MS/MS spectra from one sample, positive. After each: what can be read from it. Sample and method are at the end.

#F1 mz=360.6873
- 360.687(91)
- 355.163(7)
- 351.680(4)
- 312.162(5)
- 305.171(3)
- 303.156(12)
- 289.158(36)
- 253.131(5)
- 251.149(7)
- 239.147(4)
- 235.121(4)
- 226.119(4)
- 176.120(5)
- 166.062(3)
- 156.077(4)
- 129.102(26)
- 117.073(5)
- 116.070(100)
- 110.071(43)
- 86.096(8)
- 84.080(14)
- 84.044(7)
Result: Small ions: 116.070 C5H10NO2+, 110.071 C5H8N3+, 86.096 C5H12N+, 84.080 C5H10N+, 84.044 C4H6NO+. Often a marker: 110.071 (histidine immonium); isomers are possible. Formula: undetermined. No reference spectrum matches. tR 1.5 min.

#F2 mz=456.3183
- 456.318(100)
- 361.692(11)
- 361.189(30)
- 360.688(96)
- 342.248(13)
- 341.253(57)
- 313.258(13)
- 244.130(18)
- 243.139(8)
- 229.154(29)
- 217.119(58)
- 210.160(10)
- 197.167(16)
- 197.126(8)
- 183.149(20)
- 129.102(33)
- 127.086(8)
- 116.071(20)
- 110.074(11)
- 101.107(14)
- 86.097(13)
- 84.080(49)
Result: C22H42N5O5+; most likely C22H41N5O5 as [M+H]+. No structure assigned. Estimated probability 0.95. tR 1.8 min.
Fragment ions: 84.080: C5H10N+; 86.097: C5H12N+; 101.107: C5H13N2+; 116.071: C5H10NO2+; 127.086: C6H11N2O+; 129.102: C6H13N2O+; 183.149: C10H19N2O+; 210.160: C11H20N3O+; 217.119: C9H17N2O4+; 229.154: C11H21N2O3+; 243.139: C16H19O2+; 313.258: C16H33N4O2+; 341.253: C17H33N4O3+; 342.248: C16H32N5O3+; 456.318: C22H42N5O5+ precursor

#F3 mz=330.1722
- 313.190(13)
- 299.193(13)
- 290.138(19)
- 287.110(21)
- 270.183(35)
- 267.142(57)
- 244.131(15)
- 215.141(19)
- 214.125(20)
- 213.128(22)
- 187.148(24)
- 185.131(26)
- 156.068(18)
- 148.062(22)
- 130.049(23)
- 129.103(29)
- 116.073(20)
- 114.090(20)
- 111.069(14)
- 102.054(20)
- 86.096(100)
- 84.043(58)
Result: Tentative composition C19H24NO4+. A better scan would help confirm this. tR 1.9 min.

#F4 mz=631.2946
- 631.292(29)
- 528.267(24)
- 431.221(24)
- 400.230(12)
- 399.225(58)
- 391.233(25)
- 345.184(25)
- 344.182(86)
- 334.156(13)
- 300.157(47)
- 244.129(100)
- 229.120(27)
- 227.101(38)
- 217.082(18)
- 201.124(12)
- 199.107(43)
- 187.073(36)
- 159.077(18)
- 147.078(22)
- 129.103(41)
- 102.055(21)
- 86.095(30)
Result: Tentative composition C26H43N6O12+. Estimated probability 0.68. tR 1.9 min.
Fragment ions: 86.095: C5H12N+; 102.055: C4H8NO2+; 147.078: C8H9N3+•; 159.077: C6H11N2O3+; 187.073: C8H7N6+; 199.107: C9H15N2O3+; 201.124: C9H17N2O3+; 227.101: C10H15N2O4+; 229.120: C11H13N6+; 244.129: C10H18N3O4+; 344.182: C15H26N3O6+; 431.221: C16H35N2O11+; 528.267: C23H38N5O9+; 631.292: C26H43N6O12+ precursor

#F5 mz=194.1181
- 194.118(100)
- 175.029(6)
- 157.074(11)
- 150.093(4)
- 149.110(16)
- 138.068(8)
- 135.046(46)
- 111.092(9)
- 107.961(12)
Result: The ion is C11H16NO2+. A better scan would help confirm this. tR 3.4 min.

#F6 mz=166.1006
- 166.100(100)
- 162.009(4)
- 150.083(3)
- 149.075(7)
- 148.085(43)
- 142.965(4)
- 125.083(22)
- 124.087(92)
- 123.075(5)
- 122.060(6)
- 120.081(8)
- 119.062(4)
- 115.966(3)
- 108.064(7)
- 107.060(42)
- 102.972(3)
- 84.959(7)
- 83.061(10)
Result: Formula: undetermined. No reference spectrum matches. tR 10.0 min.

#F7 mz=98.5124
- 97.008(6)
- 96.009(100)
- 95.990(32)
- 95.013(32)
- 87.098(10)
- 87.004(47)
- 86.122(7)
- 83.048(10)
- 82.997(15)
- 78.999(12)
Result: Formula: undetermined. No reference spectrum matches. tR 11.6 min.

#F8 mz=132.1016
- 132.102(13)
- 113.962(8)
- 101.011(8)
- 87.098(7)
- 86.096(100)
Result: Tentatively Leucine, CC(C)CC(N)C(=O)O or a related isomer (C6H13NO2, [M+H]+). Likely class: Carboxylic acids and derivatives. Estimated probability 0.61. tR 11.8 min.
Structure candidates for C6H13NO2 [M+H]+, most likely first: Leucine, CC(C)CC(N)C(=O)O (61%); Isoleucine, CCC(C)C(N)C(=O)O (7%); none of these (32%)
Fragment ions: 86.096: C5H12N+ (CH2O2 lost); 132.102: C6H14NO2+ precursor

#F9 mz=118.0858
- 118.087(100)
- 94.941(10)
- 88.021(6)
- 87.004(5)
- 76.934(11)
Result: The ion is C5H12NO2+. A better scan would help confirm this. tR 12.3 min.

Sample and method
Species: Escherichia coli
Mass spectrometer: maXis 4G
Preparation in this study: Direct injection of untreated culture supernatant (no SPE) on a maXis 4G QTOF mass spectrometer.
Run details: material: culture supernatant; setting: American Gut bloom isolates; method: direct injection, maXis 4G; extract: untreated, no SPE
Project: AMG Bloom Attack untreated supernatant
